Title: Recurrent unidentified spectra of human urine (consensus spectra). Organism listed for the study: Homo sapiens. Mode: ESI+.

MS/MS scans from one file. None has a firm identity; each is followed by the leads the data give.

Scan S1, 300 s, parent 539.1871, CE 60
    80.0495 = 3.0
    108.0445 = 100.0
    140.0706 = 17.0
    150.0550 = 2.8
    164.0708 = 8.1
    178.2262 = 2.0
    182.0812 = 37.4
By mass alone: 140.0706 C7H10NO2+, 108.0445 C6H6NO+. Ranked ion formulas (unconfirmed): C24H31N2O12+ (69% of fragment height).

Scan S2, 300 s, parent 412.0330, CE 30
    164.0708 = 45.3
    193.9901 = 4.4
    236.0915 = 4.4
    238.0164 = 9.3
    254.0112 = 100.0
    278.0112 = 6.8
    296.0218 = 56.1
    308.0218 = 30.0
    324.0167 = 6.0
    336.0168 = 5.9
Likely calcium adduct ion: CaC12H19NO10Cl+. Estimated probability 0.51.

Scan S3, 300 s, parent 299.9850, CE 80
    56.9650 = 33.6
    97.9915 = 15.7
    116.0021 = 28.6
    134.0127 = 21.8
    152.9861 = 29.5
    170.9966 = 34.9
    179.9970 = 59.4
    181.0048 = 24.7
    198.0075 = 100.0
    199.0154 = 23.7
Likely calcium adduct ion: CaC9H10NO6S+. Estimated probability 0.66.

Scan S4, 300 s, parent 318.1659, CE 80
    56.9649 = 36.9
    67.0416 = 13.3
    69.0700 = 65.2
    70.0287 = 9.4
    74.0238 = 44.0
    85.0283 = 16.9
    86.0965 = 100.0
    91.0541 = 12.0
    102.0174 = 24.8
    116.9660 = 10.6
By mass alone: 91.0541 C7H7+, 86.0965 C5H12N+, 85.0283 C4H5O2+, 74.0238 C2H4NO2+, 70.0287 C3H4NO+, 69.0700 C5H9+. Possible markers: 86.0965 (leucine or isoleucine immonium). Ranked ion formulas (unconfirmed): C13H24N3O6+ (69% of fragment height).

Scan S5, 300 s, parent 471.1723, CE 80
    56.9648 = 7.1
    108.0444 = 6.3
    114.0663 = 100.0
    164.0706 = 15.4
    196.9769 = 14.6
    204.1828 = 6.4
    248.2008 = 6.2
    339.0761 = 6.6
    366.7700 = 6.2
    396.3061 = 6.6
By mass alone: 114.0663 C4H8N3O+, 108.0444 C6H6NO+.

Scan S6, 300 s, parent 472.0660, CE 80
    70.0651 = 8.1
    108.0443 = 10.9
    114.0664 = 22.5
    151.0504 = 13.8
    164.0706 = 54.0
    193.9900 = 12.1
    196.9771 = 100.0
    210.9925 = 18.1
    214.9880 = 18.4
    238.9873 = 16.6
By mass alone: 114.0664 C4H8N3O+, 108.0443 C6H6NO+, 70.0651 C4H8N+.

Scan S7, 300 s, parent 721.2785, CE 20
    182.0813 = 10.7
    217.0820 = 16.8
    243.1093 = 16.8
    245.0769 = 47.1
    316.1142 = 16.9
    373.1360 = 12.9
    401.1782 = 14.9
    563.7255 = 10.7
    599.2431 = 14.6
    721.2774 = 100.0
Unassigned.

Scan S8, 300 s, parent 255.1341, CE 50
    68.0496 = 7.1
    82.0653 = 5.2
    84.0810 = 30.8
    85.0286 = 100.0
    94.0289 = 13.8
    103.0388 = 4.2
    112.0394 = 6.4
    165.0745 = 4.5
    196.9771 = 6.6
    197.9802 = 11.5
C12H19N2O4+; most likely C12H18N2O4 as [M+H]+. No structure assigned. Estimated probability 0.84.
Peaks:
  m/z 68.0496 C4H6N+
  m/z 82.0653 C5H8N+
  m/z 84.0810 C5H10N+
  m/z 85.0286 C4H5O2+
  m/z 94.0289 C5H4NO+
  m/z 103.0388 C4H7O3+
  m/z 112.0394 C5H6NO2+

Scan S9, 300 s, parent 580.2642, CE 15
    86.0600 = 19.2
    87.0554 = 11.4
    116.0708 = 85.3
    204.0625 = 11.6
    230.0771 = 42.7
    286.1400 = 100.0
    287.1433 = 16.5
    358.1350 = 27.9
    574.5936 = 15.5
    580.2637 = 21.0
By mass alone: 116.0708 C5H10NO2+, 87.0554 C3H7N2O+, 86.0600 C4H8NO+.

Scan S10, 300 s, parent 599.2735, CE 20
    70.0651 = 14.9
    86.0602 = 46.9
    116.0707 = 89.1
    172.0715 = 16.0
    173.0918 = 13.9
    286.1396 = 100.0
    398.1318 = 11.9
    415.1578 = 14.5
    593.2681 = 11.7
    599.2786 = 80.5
By mass alone: 172.0715 C6H10N3O3+, 116.0707 C5H10NO2+, 86.0602 C4H8NO+, 70.0651 C4H8N+.

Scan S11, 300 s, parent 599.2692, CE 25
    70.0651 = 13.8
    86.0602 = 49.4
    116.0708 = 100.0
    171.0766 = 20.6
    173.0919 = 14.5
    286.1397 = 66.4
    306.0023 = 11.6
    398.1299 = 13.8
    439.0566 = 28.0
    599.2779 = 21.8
By mass alone: 173.0919 C7H13N2O3+, 171.0766 C7H11N2O3+, 116.0708 C5H10NO2+, 86.0602 C4H8NO+, 70.0651 C4H8N+.

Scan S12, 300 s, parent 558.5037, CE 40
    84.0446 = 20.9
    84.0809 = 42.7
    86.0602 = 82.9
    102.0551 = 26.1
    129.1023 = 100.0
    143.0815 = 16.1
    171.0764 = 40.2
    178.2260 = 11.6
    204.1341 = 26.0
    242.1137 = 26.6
By mass alone: 171.0764 C7H11N2O3+, 143.0815 C6H11N2O2+, 129.1023 C6H13N2O+, 102.0551 C4H8NO2+, 86.0602 C4H8NO+, 84.0809 C5H10N+, 84.0446 C4H6NO+. Possible markers: 84.0809 (lysine or pipecolate immonium), 84.0446 (glutamate or glutamine fragment).

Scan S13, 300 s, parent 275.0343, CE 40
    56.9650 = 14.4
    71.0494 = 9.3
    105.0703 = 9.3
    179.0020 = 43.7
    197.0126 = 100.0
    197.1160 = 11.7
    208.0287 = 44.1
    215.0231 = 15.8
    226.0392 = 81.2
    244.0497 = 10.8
Reads as metal adduct ion. Estimated probability 0.66.

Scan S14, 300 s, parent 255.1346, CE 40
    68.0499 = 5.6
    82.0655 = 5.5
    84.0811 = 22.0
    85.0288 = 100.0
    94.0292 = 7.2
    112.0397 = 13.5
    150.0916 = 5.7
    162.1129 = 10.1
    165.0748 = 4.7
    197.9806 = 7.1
C12H19N2O4+; most likely C12H18N2O4 as [M+H]+. No structure assigned. Estimated probability 0.84.
Peaks:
  m/z 68.0499 C4H6N+
  m/z 82.0655 C5H8N+
  m/z 84.0811 C5H10N+
  m/z 85.0288 C4H5O2+
  m/z 94.0292 C5H4NO+
  m/z 112.0397 C5H6NO2+
  m/z 150.0916 C9H12NO+
  m/z 162.1129 C7H16NO3+

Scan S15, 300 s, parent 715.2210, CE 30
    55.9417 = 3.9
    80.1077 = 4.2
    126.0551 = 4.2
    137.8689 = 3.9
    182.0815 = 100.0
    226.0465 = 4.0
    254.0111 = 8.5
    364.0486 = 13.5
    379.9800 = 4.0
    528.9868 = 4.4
Tentative composition C30H39N2O18+. This ion alone may not settle the call. Estimated probability 0.79.
Peaks:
  m/z 126.0551 C6H8NO2+
  m/z 182.0815 C9H12NO3+
